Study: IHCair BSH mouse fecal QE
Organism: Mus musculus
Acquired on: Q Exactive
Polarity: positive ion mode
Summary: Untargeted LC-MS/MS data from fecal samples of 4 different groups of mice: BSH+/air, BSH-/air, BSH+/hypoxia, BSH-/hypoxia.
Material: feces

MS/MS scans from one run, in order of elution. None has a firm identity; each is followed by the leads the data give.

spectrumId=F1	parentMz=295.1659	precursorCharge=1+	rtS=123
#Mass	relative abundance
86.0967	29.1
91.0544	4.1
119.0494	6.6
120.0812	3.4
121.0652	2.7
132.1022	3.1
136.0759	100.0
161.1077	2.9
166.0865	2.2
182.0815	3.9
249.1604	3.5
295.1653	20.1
Likely Ile-Tyr, CCC(C)C(N)C(=O)NC(Cc1ccc(O)cc1)C(=O)O or a close isomer (C15H22N2O4, [M+H]+).
Assigned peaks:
- 86.0967 = C5H12N+
- 91.0544 = C7H7+
- 119.0494 = C8H7O+
- 136.0759 = C8H10NO+
- 295.1653 = precursor
Candidates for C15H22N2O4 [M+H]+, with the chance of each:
- H-Leu-Tyr-OH, CC(C)CC(N)C(=O)NC(Cc1ccc(O)cc1)C(=O)O: 0.30
- Ile-Tyr, CCC(C)C(N)C(=O)NC(Cc1ccc(O)cc1)C(=O)O: 0.06
- H-Tyr-Leu-OH, CC(C)CC(NC(=O)C(N)Cc1ccc(O)cc1)C(=O)O: 0.06
- other: 0.58

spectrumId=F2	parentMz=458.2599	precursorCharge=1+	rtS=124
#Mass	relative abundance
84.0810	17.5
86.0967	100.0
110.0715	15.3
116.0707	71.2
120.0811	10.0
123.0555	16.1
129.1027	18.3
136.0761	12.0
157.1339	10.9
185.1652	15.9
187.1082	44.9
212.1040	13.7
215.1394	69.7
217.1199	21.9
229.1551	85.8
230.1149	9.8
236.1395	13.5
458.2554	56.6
Low-mass fragments fit 157.1339 C8H17N2O+, 136.0761 C8H10NO+, 129.1027 C6H13N2O+, 123.0555 C6H7N2O+, 120.0811 C8H10N+, 116.0707 C5H10NO2+, 110.0715 C5H8N3+, 86.0967 C5H12N+, 84.0810 C5H10N+. Often a marker: 110.0715 (histidine immonium), 86.0967 (leucine or isoleucine immonium), 84.0810 (lysine or pipecolate immonium); isomers are possible.

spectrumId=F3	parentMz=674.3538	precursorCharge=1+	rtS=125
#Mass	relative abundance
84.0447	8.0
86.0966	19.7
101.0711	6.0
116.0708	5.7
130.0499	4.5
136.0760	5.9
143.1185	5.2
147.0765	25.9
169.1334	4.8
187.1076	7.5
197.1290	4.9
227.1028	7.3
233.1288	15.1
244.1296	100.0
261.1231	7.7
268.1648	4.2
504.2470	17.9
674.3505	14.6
Low-mass fragments fit 147.0765 C5H11N2O3+, 143.1185 C7H15N2O+, 136.0760 C8H10NO+, 116.0708 C5H10NO2+, 101.0711 C4H9N2O+, 86.0966 C5H12N+, 84.0447 C4H6NO+. Often a marker: 86.0966 (leucine or isoleucine immonium); isomers are possible.

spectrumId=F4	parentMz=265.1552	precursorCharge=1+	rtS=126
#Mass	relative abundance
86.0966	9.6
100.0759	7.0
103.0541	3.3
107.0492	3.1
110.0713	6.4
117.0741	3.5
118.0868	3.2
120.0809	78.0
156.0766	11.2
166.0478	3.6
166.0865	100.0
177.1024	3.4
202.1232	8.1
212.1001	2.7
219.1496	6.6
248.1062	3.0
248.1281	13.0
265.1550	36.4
Tentatively 2-(5-aminopentanoylamino)-3-phenylpropanoic acid, NCCCCC(=O)NC(Cc1ccccc1)C(=O)O or a related isomer (C14H20N2O3, [M+H]+). Likely class: Carboxylic acids and derivatives.
Assigned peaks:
- 86.0966 = C5H12N+
- 100.0759 = C5H10NO+
- 120.0809 = C8H10N+
- 166.0865 = C9H12NO2+
- 202.1232 = C13H16NO+
- 219.1496 = C13H19N2O+
- 248.1281 = C14H18NO3+
- 265.1550 = precursor
Candidates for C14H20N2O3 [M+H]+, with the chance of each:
- 2-(5-aminopentanoylamino)-3-phenylpropanoic acid, NCCCCC(=O)NC(Cc1ccccc1)C(=O)O: 0.23
- 2-(4-aminopentanoylamino)-3-phenylpropanoic acid, CC(N)CCC(=O)NC(Cc1ccccc1)C(=O)O: 0.11
- 2-[(4-amino-2-methylbutanoyl)amino]-3-phenylpropanoic acid, CC(CCN)C(=O)NC(Cc1ccccc1)C(=O)O: 0.04
- other: 0.62

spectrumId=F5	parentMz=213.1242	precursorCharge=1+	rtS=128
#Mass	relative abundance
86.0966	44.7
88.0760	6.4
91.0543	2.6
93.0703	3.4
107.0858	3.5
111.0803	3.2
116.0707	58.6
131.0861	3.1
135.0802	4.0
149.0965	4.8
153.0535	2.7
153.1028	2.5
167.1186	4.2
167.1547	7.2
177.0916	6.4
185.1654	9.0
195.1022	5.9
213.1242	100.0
Tentatively Pro-Pro, O=C(O)C1CCCN1C(=O)C1CCCN1 or a related isomer (C10H16N2O3, [M+H]+). Likely class: Carboxylic acids and derivatives.
Assigned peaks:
- 86.0966 = C5H12N+
- 88.0760 = C4H10NO+
- 91.0543 = C7H7+
- 93.0703 = C7H9+
- 107.0858 = C8H11+
- 111.0803 = C7H11O+
- 116.0707 = C5H10NO2+
- 135.0802 = C9H11O+
- 153.1028 = C8H13N2O+
- 167.1186 = C9H15N2O+
- 213.1242 = precursor
Candidates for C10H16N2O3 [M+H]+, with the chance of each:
- Pro-Pro, O=C(O)C1CCCN1C(=O)C1CCCN1: 0.56
- other: 0.44

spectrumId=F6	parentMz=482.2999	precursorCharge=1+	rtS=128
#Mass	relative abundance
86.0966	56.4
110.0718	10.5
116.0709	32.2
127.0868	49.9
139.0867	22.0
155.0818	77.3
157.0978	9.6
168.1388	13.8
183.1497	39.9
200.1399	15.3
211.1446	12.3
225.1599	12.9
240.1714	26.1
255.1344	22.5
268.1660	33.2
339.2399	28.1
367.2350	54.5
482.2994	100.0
C23H40N5O6+; most likely C23H39N5O6 as [M+H]+. No structure assigned. A better scan would help confirm this.
Assigned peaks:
- 86.0966 = C5H12N+
- 110.0718 = C5H8N3+
- 116.0709 = C5H10NO2+
- 127.0868 = C6H11N2O+
- 139.0867 = C7H11N2O+
- 155.0818 = C7H11N2O2+
- 157.0978 = C7H13N2O2+
- 168.1388 = C10H18NO+
- 183.1497 = C10H19N2O+
- 200.1399 = C9H18N3O2+
- 211.1446 = C11H19N2O2+
- 225.1599 = C12H21N2O2+
- 240.1714 = C12H22N3O2+
- 255.1344 = C12H19N2O4+
- 268.1660 = C13H22N3O3+
- 339.2399 = C17H31N4O3+
- 367.2350 = C18H31N4O4+
- 482.2994 = precursor

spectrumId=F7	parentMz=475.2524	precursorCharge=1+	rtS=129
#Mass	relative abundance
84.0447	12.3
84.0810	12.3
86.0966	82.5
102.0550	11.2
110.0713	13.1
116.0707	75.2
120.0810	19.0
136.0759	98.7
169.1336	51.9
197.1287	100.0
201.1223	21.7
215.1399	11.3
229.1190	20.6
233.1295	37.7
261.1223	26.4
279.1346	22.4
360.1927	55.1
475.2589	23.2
Tentative composition C22H36N4NaO6+. This ion alone may not settle the call.
Assigned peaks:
- 84.0447 = C4H6NO+
- 84.0810 = C5H10N+
- 86.0966 = C5H12N+
- 102.0550 = C4H8NO2+
- 110.0713 = C5H8N3+
- 116.0707 = C5H10NO2+
- 120.0810 = C8H10N+
- 136.0759 = C8H10NO+
- 169.1336 = C9H17N2O+
- 197.1287 = C10H17N2O2+
- 215.1399 = C10H19N2O3+
- 229.1190 = C10H17N2O4+
- 261.1223 = C12H18N2NaO3+
- 279.1346 = C14H19N2O4+
- 360.1927 = C19H26N3O4+
- 475.2589 = precursor

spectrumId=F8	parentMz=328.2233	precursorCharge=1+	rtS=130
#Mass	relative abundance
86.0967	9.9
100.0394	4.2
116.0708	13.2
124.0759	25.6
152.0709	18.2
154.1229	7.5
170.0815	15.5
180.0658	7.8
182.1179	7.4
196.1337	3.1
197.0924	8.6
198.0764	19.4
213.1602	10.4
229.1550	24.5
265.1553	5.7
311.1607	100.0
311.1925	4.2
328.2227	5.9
C16H30N3O4+; most likely C16H29N3O4 as [M+H]+. No structure assigned. A better scan would help confirm this.
Assigned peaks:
- 86.0967 = C5H12N+
- 100.0394 = C4H6NO2+
- 116.0708 = C5H10NO2+
- 124.0759 = C7H10NO+
- 152.0709 = C8H10NO2+
- 154.1229 = C9H16NO+
- 170.0815 = C8H12NO3+
- 180.0658 = C9H10NO3+
- 182.1179 = C10H16NO2+
- 197.0924 = C9H13N2O3+
- 198.0764 = C9H12NO4+
- 213.1602 = C11H21N2O2+
- 229.1550 = C11H21N2O3+
- 265.1553 = C14H21N2O3+
- 328.2227 = precursor
Candidates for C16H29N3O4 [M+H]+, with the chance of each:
- Val-Leu-Pro, CC(C)CC(NC(=O)C(N)C(C)C)C(=O)N1CCCC1C(=O)O: 0.22
- Val-Ile-Pro, CCC(C)C(NC(=O)C(N)C(C)C)C(=O)N1CCCC1C(=O)O: 0.08
- Diprotin B, CC(C)CC(NC(=O)C1CCCN1C(=O)C(N)C(C)C)C(=O)O: 0.04
- other: 0.66

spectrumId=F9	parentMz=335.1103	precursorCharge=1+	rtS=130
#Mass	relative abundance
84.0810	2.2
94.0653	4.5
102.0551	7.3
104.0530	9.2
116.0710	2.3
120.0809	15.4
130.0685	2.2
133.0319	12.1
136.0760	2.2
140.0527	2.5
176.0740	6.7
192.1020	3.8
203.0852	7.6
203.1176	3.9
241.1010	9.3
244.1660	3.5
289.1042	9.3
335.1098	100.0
Losses from the precursor: CH2O2 to 289.1042. Ranked ion formulas (unconfirmed): C13H23N2O4S2+ (93% of fragment height). If right, neutral C13H22N2O4S2, [M+H]+. Assuming C13H23N2O4S2+: fragment formulas: 289.1042 C12H21N2O2S2+, 241.1010 C11H17N2O2S+, 203.1176 C12H15N2O+, 203.0852 C8H15N2O2S+, 192.1020 C11H14NO2+, 176.0740 C7H14NO2S+, 140.0527 C7H10NS+, 136.0760 C8H10NO+, 133.0319 C5H9O2S+, 130.0685 C6H12NS+, 120.0809 C8H10N+, 116.0710 C5H10NO2+, 104.0530 C4H10NS+, 102.0551 C4H8NO2+, 94.0653 C6H8N+, 84.0810 C5H10N+.

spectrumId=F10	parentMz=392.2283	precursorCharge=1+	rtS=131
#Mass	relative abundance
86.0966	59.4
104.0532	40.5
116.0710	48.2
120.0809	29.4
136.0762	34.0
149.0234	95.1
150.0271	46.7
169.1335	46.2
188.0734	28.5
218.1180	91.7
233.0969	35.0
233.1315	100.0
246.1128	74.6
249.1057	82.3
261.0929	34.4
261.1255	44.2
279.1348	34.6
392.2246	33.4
Low-mass fragments fit 136.0762 C8H10NO+, 120.0809 C8H10N+, 116.0710 C5H10NO2+, 86.0966 C5H12N+. Often a marker: 136.0762 (tyrosine immonium), 120.0809 (phenylalanine immonium), 86.0966 (leucine or isoleucine immonium); isomers are possible.

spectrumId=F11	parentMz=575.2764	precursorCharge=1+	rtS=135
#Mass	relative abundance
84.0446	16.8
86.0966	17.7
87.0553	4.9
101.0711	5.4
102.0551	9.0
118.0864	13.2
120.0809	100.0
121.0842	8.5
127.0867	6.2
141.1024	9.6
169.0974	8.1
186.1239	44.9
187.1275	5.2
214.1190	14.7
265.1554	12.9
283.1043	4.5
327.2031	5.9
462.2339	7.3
Low-mass fragments fit 169.0974 C8H13N2O2+, 141.1024 C7H13N2O+, 127.0867 C6H11N2O+, 120.0809 C8H10N+, 118.0864 C5H12NO2+, 102.0551 C4H8NO2+, 101.0711 C4H9N2O+, 86.0966 C5H12N+, 84.0446 C4H6NO+. Often a marker: 120.0809 (phenylalanine immonium), 86.0966 (leucine or isoleucine immonium), 84.0446 (glutamate or glutamine fragment); isomers are possible.

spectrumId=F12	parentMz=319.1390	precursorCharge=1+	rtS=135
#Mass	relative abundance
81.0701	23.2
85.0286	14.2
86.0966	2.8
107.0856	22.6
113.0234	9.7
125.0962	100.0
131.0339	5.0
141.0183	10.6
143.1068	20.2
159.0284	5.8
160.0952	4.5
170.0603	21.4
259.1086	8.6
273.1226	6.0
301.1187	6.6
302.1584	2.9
Composition C14H23O8+; not identified further. A better scan would help confirm this.
Assigned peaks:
- 81.0701 = C6H9+
- 85.0286 = C4H5O2+
- 107.0856 = C8H11+
- 113.0234 = C5H5O3+
- 125.0962 = C8H13O+
- 131.0339 = C5H7O4+
- 141.0183 = C6H5O4+
- 143.1068 = C8H15O2+
- 159.0284 = C6H7O5+

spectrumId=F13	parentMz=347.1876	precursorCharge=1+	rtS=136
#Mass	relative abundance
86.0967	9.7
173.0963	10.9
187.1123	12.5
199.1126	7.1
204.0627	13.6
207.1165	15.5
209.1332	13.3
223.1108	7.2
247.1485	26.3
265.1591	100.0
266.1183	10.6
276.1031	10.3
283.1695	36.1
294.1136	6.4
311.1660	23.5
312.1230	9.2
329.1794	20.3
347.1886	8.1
Tentative composition C20H27O5+.
Assigned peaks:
- 173.0963 = C12H13O+
- 187.1123 = C13H15O+
- 199.1126 = C14H15O+
- 209.1332 = C16H17+
- 247.1485 = C19H19+
- 265.1591 = C19H21O+
- 283.1695 = C19H23O2+
- 347.1886 = precursor

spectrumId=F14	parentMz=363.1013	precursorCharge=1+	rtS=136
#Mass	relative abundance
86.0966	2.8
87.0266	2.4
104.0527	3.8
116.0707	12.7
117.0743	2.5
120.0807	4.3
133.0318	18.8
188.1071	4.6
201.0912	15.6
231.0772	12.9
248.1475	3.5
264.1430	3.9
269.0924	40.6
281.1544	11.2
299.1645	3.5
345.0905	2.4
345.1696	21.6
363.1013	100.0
Low-mass fragments fit 120.0807 C8H10N+, 116.0707 C5H10NO2+, 86.0966 C5H12N+.

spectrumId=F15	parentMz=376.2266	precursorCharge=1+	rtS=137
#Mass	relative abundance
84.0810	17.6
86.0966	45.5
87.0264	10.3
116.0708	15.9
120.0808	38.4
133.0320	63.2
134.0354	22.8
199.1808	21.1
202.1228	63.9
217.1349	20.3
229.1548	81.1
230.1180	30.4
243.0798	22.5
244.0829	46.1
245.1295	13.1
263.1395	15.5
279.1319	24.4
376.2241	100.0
Low-mass fragments fit 120.0808 C8H10N+, 116.0708 C5H10NO2+, 86.0966 C5H12N+, 84.0810 C5H10N+. Often a marker: 120.0808 (phenylalanine immonium), 86.0966 (leucine or isoleucine immonium), 84.0810 (lysine or pipecolate immonium); isomers are possible.

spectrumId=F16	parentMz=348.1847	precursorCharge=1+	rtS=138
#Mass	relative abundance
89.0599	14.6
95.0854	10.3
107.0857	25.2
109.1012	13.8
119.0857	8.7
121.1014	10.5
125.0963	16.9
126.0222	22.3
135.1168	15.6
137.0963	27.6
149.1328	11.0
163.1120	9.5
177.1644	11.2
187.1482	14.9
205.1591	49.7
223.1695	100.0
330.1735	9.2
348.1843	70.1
C16H30NO5S+; most likely C16H29NO5S as [M+H]+. No structure assigned.
Assigned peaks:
- 89.0599 = C4H9O2+
- 95.0854 = C7H11+
- 107.0857 = C8H11+
- 109.1012 = C8H13+
- 119.0857 = C9H11+
- 121.1014 = C9H13+
- 125.0963 = C8H13O+
- 126.0222 = C2H8NO3S+
- 135.1168 = C10H15+
- 137.0963 = C9H13O+
- 149.1328 = C11H17+
- 163.1120 = C11H15O+
- 177.1644 = C13H21+
- 187.1482 = C14H19+
- 205.1591 = C14H21O+
- 223.1695 = C14H23O2+
- 330.1735 = C16H28NO4S+
- 348.1843 = precursor

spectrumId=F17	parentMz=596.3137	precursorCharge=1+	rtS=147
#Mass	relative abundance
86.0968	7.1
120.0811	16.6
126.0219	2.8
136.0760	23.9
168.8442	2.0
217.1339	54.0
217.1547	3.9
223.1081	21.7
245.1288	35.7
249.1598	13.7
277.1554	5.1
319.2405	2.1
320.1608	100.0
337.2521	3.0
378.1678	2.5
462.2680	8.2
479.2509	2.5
Low-mass fragments fit 136.0760 C8H10NO+, 120.0811 C8H10N+, 86.0968 C5H12N+. Often a marker: 136.0760 (tyrosine immonium), 120.0811 (phenylalanine immonium); isomers are possible.

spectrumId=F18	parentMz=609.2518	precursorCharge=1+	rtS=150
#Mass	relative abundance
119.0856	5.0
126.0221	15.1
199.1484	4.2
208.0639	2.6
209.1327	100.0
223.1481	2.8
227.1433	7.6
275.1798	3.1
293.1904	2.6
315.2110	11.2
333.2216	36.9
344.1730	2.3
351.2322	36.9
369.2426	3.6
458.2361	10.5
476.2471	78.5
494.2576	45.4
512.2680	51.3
Tentative composition C26H45N2O10S2+.
Assigned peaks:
- 119.0856 = C9H11+
- 126.0221 = C2H8NO3S+
- 199.1484 = C15H19+
- 227.1433 = C16H19O+
- 512.2680 = C26H42NO7S+
Candidates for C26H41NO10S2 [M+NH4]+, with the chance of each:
- CC(CCC(=O)NCCS(=O)(=O)O)C1CCC2C3C(=O)CC4CC(=O)CCC4(C)C3CC(OS(=O)(=O)O)C12C (in silico): 0.11
- CC(CCC(=O)NCCS(=O)(=O)O)C1CCC2C3C(OS(=O)(=O)O)CC4=CC(=O)CCC4(C)C3CC(O)C12C (in silico): 0.04
- other: 0.85

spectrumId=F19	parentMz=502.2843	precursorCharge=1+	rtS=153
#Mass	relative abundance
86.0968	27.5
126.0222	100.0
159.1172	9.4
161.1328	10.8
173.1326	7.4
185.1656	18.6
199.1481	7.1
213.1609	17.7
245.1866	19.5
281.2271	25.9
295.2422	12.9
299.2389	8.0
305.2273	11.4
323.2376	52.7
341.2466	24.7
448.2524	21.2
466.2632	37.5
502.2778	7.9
C25H44NO7S+; most likely C25H43NO7S as [M+H]+. No structure assigned.
Assigned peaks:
- 86.0968 = C5H12N+
- 126.0222 = C2H8NO3S+
- 159.1172 = C12H15+
- 161.1328 = C12H17+
- 173.1326 = C13H17+
- 199.1481 = C15H19+
- 295.2422 = C22H31+
- 305.2273 = C23H29+
- 323.2376 = C23H31O+
- 341.2466 = C23H33O2+
- 448.2524 = C25H38NO4S+
- 466.2632 = C25H40NO5S+
Candidates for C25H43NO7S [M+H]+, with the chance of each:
- CC(CC(=O)NCCS(=O)(=O)O)C1CCC2C3C(O)C(O)C4CC(O)CCC4(C)C3CCC12C (in silico): 0.12
- other: 0.88

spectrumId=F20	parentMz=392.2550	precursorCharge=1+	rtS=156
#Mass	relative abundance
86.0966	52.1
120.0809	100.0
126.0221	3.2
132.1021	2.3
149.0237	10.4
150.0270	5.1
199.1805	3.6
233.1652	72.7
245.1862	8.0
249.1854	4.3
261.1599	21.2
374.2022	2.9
Tentatively Phe-Leu-Ile, CCC(C)C(NC(=O)C(CC(C)C)NC(=O)C(N)Cc1ccccc1)C(=O)O or a related isomer (C21H33N3O4, [M+H]+). Likely class: Polypeptides.
Assigned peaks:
- 86.0966 = C5H12N+
- 120.0809 = C8H10N+
- 149.0237 = C8H5O3+
- 233.1652 = C14H21N2O+
- 245.1862 = C12H25N2O3+
- 249.1854 = C16H25O2+
- 261.1599 = C15H21N2O2+

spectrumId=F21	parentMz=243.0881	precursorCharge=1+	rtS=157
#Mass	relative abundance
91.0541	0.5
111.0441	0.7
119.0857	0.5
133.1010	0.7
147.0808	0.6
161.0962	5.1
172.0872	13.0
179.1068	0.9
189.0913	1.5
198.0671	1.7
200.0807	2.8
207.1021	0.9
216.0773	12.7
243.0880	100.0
Likely lumichrome, Cc1cc2nc3[nH]c(=O)[nH]c(=O)c3nc2cc1C (C12H10N4O2, [M+H]+).
Assigned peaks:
- 111.0441 = C6H7O2+
- 119.0857 = C9H11+
- 147.0808 = C10H11O+
- 172.0872 = C10H10N3+
- 198.0671 = C11H8N3O+
- 216.0773 = C11H10N3O2+
- 243.0880 = precursor
Candidates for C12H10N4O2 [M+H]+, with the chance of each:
- lumichrome, Cc1cc2nc3[nH]c(=O)[nH]c(=O)c3nc2cc1C: 0.77
- 8,9-dimethyl-1H-pyrimido[5,4-c]cinnoline-2,4-dione, Cc1cc2nnc3c(=O)[nH]c(=O)[nH]c3c2cc1C: 0.05
- other: 0.18

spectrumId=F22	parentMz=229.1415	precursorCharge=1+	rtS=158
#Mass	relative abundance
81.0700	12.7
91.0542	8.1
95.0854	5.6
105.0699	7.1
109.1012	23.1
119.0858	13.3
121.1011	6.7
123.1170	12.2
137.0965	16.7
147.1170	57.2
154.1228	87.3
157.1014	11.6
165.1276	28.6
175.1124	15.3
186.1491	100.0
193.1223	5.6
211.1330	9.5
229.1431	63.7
Composition C12H21O4+; not identified further.
Assigned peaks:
- 81.0700 = C6H9+
- 91.0542 = C7H7+
- 95.0854 = C7H11+
- 105.0699 = C8H9+
- 109.1012 = C8H13+
- 119.0858 = C9H11+
- 121.1011 = C9H13+
- 123.1170 = C9H15+
- 137.0965 = C9H13O+
- 147.1170 = C11H15+
- 157.1014 = C12H13+
- 165.1276 = C11H17O+
- 175.1124 = C12H15O+
- 193.1223 = C12H17O2+
- 211.1330 = C12H19O3+
- 229.1431 = precursor

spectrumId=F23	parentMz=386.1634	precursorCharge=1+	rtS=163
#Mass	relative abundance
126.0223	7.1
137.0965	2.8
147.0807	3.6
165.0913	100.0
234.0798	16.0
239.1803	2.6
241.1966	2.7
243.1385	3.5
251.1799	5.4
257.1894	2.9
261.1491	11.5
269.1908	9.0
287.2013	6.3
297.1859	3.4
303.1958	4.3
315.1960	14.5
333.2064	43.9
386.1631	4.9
Likely alpha-CEHC taurine, Cc1c(C)c2c(c(C)c1O)CCC(C)(CCC(=O)NCCS(=O)(=O)O)O2 (C18H27NO6S, [M+H]+).
Assigned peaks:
- 126.0223 = C2H8NO3S+
- 165.0913 = C10H13O2+
- 234.0798 = C9H16NO4S+
- 261.1491 = C16H21O3+
- 386.1631 = precursor
Candidates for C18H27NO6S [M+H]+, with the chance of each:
- alpha-CEHC taurine, Cc1c(C)c2c(c(C)c1O)CCC(C)(CCC(=O)NCCS(=O)(=O)O)O2: 0.71
- other: 0.29

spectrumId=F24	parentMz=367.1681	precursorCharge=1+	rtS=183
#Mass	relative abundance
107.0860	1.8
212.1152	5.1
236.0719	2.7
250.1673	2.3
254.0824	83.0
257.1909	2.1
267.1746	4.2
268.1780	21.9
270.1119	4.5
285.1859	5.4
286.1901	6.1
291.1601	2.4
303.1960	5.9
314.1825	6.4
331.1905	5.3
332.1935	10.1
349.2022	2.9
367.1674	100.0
C16H28N2NaO4S+; most likely C16H28N2O4S as [M+Na]+. No structure assigned.
Assigned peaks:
- 254.0824 = C10H17NNaO3S+
- 268.1780 = C14H24N2O3+•
- 367.1674 = precursor

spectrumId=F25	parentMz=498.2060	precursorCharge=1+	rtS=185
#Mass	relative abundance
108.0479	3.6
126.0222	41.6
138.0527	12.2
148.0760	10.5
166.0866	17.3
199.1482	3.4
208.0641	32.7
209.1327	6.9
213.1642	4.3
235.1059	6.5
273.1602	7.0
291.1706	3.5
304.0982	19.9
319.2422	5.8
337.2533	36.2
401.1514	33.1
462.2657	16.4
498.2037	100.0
Tentative composition C24H33N3NaO5S+. This ion alone may not settle the call.
Assigned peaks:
- 108.0479 = C3H10NOS+
- 126.0222 = C2H8NO3S+
- 138.0527 = C5H9NNaO2+
- 148.0760 = C9H10NO+
- 166.0866 = C9H12NO2+
- 199.1482 = C15H19+
- 208.0641 = C7H14NO4S+
- 213.1642 = C16H21+
- 235.1059 = C10H16N2NaO3+
- 291.1706 = C16H23N2O3+
- 304.0982 = C14H19NNaO3S+
- 401.1514 = C19H26N2NaO4S+
- 498.2037 = precursor
